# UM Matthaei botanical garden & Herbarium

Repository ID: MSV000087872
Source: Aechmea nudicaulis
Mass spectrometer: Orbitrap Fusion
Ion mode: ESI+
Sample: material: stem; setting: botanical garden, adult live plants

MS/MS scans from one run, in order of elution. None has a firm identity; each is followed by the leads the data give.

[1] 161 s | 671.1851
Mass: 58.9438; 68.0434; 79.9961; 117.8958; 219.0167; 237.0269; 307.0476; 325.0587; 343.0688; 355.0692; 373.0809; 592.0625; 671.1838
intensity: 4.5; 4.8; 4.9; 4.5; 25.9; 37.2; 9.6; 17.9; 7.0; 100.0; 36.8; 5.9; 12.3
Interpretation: Likely siloxane background ion.

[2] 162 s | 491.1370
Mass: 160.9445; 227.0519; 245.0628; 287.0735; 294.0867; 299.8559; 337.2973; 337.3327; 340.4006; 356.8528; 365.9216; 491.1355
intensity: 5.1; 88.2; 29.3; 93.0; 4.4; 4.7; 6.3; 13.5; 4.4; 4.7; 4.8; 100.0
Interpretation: [M+Na]+ of C18H28O14; a weak lead is CC(=O)OCC1OC(CO)(OC2OC(CO)C(O)C(OC(C)=O)C2O)C(O)C1OC(C)=O or something close to it.
Peak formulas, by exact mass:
  227.0519 C8H12NaO6+
  245.0628 C8H14NaO7+
  287.0735 C10H16NaO8+
  491.1355 precursor
Possible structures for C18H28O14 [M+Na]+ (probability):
  CC(=O)OCC1OC(OC2(CO)OC(COC(C)=O)C(OC(C)=O)C2O)C(O)C(O)C1O: 0.06
  CC(=O)OCC1OC(OC2(COC(C)=O)OC(CO)C(O)C2O)C(O)C(OC(C)=O)C1O: 0.04
  CC(=O)OCC1OC(CO)(OC2OC(CO)C(O)C(OC(C)=O)C2O)C(O)C1OC(C)=O: 0.03
  other: 0.87

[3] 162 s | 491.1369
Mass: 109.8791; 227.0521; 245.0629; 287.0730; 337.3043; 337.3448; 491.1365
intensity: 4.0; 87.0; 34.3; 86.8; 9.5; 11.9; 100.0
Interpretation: [M+Na]+ of C18H28O14; a weak lead is CC(=O)OCC1OC(CO)(OC2OC(CO)C(O)C(OC(C)=O)C2O)C(O)C1OC(C)=O or something close to it.
Peak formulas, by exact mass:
  227.0521 C8H12NaO6+
  245.0629 C8H14NaO7+
  287.0730 C10H16NaO8+
  491.1365 precursor
Possible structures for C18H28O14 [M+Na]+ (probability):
  CC(=O)OCC1OC(OC2(CO)OC(COC(C)=O)C(OC(C)=O)C2O)C(O)C(O)C1O: 0.06
  CC(=O)OCC1OC(OC2(COC(C)=O)OC(CO)C(O)C2O)C(O)C(OC(C)=O)C1O: 0.04
  CC(=O)OCC1OC(CO)(OC2OC(CO)C(O)C(OC(C)=O)C2O)C(O)C1OC(C)=O: 0.03
  other: 0.87

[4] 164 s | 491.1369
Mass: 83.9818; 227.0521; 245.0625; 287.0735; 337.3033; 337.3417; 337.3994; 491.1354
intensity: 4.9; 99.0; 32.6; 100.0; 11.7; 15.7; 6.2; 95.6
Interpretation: [M+Na]+ of C18H28O14; a weak lead is CC(=O)OCC1OC(CO)(OC2OC(CO)C(O)C(OC(C)=O)C2O)C(O)C1OC(C)=O or something close to it.
Peak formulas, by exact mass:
  227.0521 C8H12NaO6+
  245.0625 C8H14NaO7+
  287.0735 C10H16NaO8+
  491.1354 precursor
Possible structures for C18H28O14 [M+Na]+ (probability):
  CC(=O)OCC1OC(OC2(CO)OC(COC(C)=O)C(OC(C)=O)C2O)C(O)C(O)C1O: 0.06
  CC(=O)OCC1OC(OC2(COC(C)=O)OC(CO)C(O)C2O)C(O)C(OC(C)=O)C1O: 0.04
  CC(=O)OCC1OC(CO)(OC2OC(CO)C(O)C(OC(C)=O)C2O)C(O)C1OC(C)=O: 0.03
  other: 0.87

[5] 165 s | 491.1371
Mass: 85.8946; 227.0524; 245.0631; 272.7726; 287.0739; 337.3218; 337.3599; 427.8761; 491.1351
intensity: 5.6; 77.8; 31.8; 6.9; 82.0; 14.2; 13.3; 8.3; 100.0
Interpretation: [M+Na]+ of C18H28O14; a weak lead is CC(=O)OCC1OC(CO)(OC2OC(CO)C(O)C(OC(C)=O)C2O)C(O)C1OC(C)=O or something close to it.
Peak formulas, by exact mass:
  227.0524 C8H12NaO6+
  245.0631 C8H14NaO7+
  287.0739 C10H16NaO8+
  491.1351 precursor
Possible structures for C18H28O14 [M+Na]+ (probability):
  CC(=O)OCC1OC(OC2(CO)OC(COC(C)=O)C(OC(C)=O)C2O)C(O)C(O)C1O: 0.06
  CC(=O)OCC1OC(OC2(COC(C)=O)OC(CO)C(O)C2O)C(O)C(OC(C)=O)C1O: 0.04
  CC(=O)OCC1OC(CO)(OC2OC(CO)C(O)C(OC(C)=O)C2O)C(O)C1OC(C)=O: 0.03
  other: 0.87

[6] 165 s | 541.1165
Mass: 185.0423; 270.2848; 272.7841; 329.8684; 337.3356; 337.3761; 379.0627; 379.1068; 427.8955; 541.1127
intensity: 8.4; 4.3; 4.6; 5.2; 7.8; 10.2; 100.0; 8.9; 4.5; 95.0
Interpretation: Likely formula C21H26O15 ([M+Na]+, ion C21H26NaO15+). A better scan would help confirm this.
Peak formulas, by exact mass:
  185.0423 C6H10NaO5+
  379.0627 C15H16NaO10+ loss of C6H10O5
  541.1127 precursor

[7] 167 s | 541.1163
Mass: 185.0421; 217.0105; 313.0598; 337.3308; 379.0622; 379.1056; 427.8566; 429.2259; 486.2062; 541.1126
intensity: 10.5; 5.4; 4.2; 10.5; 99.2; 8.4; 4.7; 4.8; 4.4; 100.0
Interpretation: Precursor loses C6H10O5 to 379.0622. Formula candidates: C27H25O10S+ (score 0.49, explains 60%). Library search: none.

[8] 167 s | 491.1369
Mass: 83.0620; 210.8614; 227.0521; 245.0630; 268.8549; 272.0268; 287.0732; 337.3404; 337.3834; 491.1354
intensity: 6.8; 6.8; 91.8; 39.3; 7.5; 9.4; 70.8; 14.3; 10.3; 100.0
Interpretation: [M+Na]+ of C18H28O14; a weak lead is CC(=O)OCC1OC(CO)(OC2OC(CO)C(O)C(OC(C)=O)C2O)C(O)C1OC(C)=O or something close to it.
Peak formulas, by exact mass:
  227.0521 C8H12NaO6+
  245.0630 C8H14NaO7+
  287.0732 C10H16NaO8+
  491.1354 precursor
Possible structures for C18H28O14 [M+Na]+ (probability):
  CC(=O)OCC1OC(OC2(CO)OC(COC(C)=O)C(OC(C)=O)C2O)C(O)C(O)C1O: 0.06
  CC(=O)OCC1OC(OC2(COC(C)=O)OC(CO)C(O)C2O)C(O)C(OC(C)=O)C1O: 0.04
  CC(=O)OCC1OC(CO)(OC2OC(CO)C(O)C(OC(C)=O)C2O)C(O)C1OC(C)=O: 0.03
  other: 0.87

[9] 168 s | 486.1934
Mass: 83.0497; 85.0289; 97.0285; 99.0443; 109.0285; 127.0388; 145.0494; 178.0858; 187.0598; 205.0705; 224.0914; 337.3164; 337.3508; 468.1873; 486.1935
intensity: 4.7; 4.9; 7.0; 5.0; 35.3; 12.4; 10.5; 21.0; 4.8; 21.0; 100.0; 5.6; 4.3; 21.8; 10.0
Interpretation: Likely formula C22H31NO11 ([M+H]+, ion C22H32NO11+).
Peak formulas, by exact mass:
  83.0497 C5H7O+
  85.0289 C4H5O2+
  97.0285 C5H5O2+
  99.0443 C5H7O2+
  109.0285 C6H5O2+
  178.0858 C10H12NO2+
  187.0598 C8H11O5+
  205.0705 C8H13O6+
  224.0914 C11H14NO4+
  468.1873 C22H30NO10+ loss of H2O
  486.1935 precursor

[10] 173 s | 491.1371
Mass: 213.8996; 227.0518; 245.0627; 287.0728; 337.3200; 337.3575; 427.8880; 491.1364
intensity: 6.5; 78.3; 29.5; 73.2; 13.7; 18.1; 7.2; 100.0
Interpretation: [M+Na]+ of C18H28O14; a weak lead is CC(=O)OCC1OC(CO)(OC2OC(CO)C(O)C(OC(C)=O)C2O)C(O)C1OC(C)=O or something close to it.
Peak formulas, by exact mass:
  227.0518 C8H12NaO6+
  245.0627 C8H14NaO7+
  287.0728 C10H16NaO8+
  491.1364 precursor
Possible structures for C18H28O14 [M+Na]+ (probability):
  CC(=O)OCC1OC(OC2(CO)OC(COC(C)=O)C(OC(C)=O)C2O)C(O)C(O)C1O: 0.06
  CC(=O)OCC1OC(OC2(COC(C)=O)OC(CO)C(O)C2O)C(O)C(OC(C)=O)C1O: 0.04
  CC(=O)OCC1OC(CO)(OC2OC(CO)C(O)C(OC(C)=O)C2O)C(O)C1OC(C)=O: 0.03
  other: 0.87

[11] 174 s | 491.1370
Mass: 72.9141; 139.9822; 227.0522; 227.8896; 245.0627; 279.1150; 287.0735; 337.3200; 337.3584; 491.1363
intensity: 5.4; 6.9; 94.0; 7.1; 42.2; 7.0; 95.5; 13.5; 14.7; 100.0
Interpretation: [M+Na]+ of C18H28O14; a weak lead is CC(=O)OCC1OC(CO)(OC2OC(CO)C(O)C(OC(C)=O)C2O)C(O)C1OC(C)=O or something close to it.
Peak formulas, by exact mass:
  227.0522 C8H12NaO6+
  245.0627 C8H14NaO7+
  287.0735 C10H16NaO8+
  491.1363 precursor
Possible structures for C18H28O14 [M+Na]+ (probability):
  CC(=O)OCC1OC(OC2(CO)OC(COC(C)=O)C(OC(C)=O)C2O)C(O)C(O)C1O: 0.06
  CC(=O)OCC1OC(OC2(COC(C)=O)OC(CO)C(O)C2O)C(O)C(OC(C)=O)C1O: 0.04
  CC(=O)OCC1OC(CO)(OC2OC(CO)C(O)C(OC(C)=O)C2O)C(O)C1OC(C)=O: 0.03
  other: 0.87

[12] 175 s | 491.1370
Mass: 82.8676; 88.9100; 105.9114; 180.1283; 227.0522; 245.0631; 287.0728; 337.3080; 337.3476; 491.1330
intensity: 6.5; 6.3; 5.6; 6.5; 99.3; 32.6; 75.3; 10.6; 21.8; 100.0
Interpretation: Formula candidates: C18H28NaO14+ (score 0.31, explains 58%); C24H27O9S+ (score 0.09, explains 58%). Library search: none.

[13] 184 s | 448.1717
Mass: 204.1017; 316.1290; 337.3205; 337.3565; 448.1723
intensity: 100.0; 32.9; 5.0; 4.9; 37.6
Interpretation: Precursor loses C5H8O4 to 316.1290. Formula candidates: C21H26N3O8+ (score 0.51, explains 75%); C19H31NO9P+ (score 0.13, explains 75%). Top candidate: [M+H]+ of C21H25N3O8. Assuming C21H26N3O8+: peaks explained: 316.1290 C16H18N3O4+, 204.1017 C12H14NO2+. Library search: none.

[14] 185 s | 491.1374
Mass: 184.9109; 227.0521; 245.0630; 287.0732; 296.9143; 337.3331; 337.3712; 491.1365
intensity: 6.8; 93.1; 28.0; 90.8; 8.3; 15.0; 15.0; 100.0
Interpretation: [M+Na]+ of C18H28O14; a weak lead is CC(=O)OCC1OC(CO)(OC2OC(CO)C(O)C(OC(C)=O)C2O)C(O)C1OC(C)=O or something close to it.
Peak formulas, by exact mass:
  227.0521 C8H12NaO6+
  245.0630 C8H14NaO7+
  287.0732 C10H16NaO8+
  491.1365 precursor
Possible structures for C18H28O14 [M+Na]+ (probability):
  CC(=O)OCC1OC(OC2(CO)OC(COC(C)=O)C(OC(C)=O)C2O)C(O)C(O)C1O: 0.06
  CC(=O)OCC1OC(OC2(COC(C)=O)OC(CO)C(O)C2O)C(O)C(OC(C)=O)C1O: 0.04
  CC(=O)OCC1OC(CO)(OC2OC(CO)C(O)C(OC(C)=O)C2O)C(O)C1OC(C)=O: 0.03
  other: 0.87

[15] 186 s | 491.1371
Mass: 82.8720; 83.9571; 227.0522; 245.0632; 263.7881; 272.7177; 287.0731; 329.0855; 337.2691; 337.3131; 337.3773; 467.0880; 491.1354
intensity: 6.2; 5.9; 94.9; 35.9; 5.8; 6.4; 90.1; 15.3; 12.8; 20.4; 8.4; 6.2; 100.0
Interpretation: [M+Na]+ of C18H28O14; a weak lead is CC(=O)OCC1OC(CO)(OC2OC(CO)C(O)C(OC(C)=O)C2O)C(O)C1OC(C)=O or something close to it.
Peak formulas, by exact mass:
  227.0522 C8H12NaO6+
  245.0632 C8H14NaO7+
  287.0731 C10H16NaO8+
  491.1354 precursor
Possible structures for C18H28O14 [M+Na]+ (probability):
  CC(=O)OCC1OC(OC2(CO)OC(COC(C)=O)C(OC(C)=O)C2O)C(O)C(O)C1O: 0.06
  CC(=O)OCC1OC(OC2(COC(C)=O)OC(CO)C(O)C2O)C(O)C(OC(C)=O)C1O: 0.04
  CC(=O)OCC1OC(CO)(OC2OC(CO)C(O)C(OC(C)=O)C2O)C(O)C1OC(C)=O: 0.03
  other: 0.87

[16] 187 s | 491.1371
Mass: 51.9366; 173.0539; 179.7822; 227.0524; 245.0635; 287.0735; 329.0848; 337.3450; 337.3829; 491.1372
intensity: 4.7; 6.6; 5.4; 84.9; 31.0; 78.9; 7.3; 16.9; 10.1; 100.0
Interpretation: [M+Na]+ of C18H28O14; a weak lead is CC(=O)OCC1OC(CO)(OC2OC(CO)C(O)C(OC(C)=O)C2O)C(O)C1OC(C)=O or something close to it.
Peak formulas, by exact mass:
  227.0524 C8H12NaO6+
  245.0635 C8H14NaO7+
  287.0735 C10H16NaO8+
  329.0848 C12H18NaO9+ loss of C6H10O5
  491.1372 precursor
Possible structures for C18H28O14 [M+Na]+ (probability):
  CC(=O)OCC1OC(OC2(CO)OC(COC(C)=O)C(OC(C)=O)C2O)C(O)C(O)C1O: 0.06
  CC(=O)OCC1OC(OC2(COC(C)=O)OC(CO)C(O)C2O)C(O)C(OC(C)=O)C1O: 0.04
  CC(=O)OCC1OC(CO)(OC2OC(CO)C(O)C(OC(C)=O)C2O)C(O)C1OC(C)=O: 0.03
  other: 0.87

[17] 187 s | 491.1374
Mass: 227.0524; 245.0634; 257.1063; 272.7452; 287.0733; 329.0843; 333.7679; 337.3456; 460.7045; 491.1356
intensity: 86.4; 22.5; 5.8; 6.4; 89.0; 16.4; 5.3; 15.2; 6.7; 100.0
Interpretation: [M+Na]+ of C18H28O14; a weak lead is CC(=O)OCC1OC(CO)(OC2OC(CO)C(O)C(OC(C)=O)C2O)C(O)C1OC(C)=O or something close to it.
Peak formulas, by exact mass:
  227.0524 C8H12NaO6+
  245.0634 C8H14NaO7+
  287.0733 C10H16NaO8+
  329.0843 C12H18NaO9+ loss of C6H10O5
  491.1356 precursor
Possible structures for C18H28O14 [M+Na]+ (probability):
  CC(=O)OCC1OC(OC2(CO)OC(COC(C)=O)C(OC(C)=O)C2O)C(O)C(O)C1O: 0.06
  CC(=O)OCC1OC(OC2(COC(C)=O)OC(CO)C(O)C2O)C(O)C(OC(C)=O)C1O: 0.04
  CC(=O)OCC1OC(CO)(OC2OC(CO)C(O)C(OC(C)=O)C2O)C(O)C1OC(C)=O: 0.03
  other: 0.87

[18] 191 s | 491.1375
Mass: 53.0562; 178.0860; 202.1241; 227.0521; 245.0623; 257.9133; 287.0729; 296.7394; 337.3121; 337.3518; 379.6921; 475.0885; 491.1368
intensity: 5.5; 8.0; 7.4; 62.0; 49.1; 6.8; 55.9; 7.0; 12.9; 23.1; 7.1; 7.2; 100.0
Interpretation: Ion formula probably C18H28NaO14+. A better scan would help confirm this.
Peak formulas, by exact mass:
  227.0521 C8H12NaO6+
  245.0623 C8H14NaO7+
  287.0729 C10H16NaO8+
  491.1368 precursor

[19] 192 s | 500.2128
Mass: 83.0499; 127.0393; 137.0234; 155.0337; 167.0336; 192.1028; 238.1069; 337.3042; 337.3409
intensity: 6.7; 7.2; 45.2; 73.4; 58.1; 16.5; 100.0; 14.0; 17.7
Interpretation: Likely formula C23H33NO11 ([M+H]+, ion C23H34NO11+). A better scan would help confirm this.
Peak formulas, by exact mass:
  83.0499 C5H7O+
  137.0234 C7H5O3+
  155.0337 C7H7O4+
  167.0336 C8H7O4+
  238.1069 C12H16NO4+
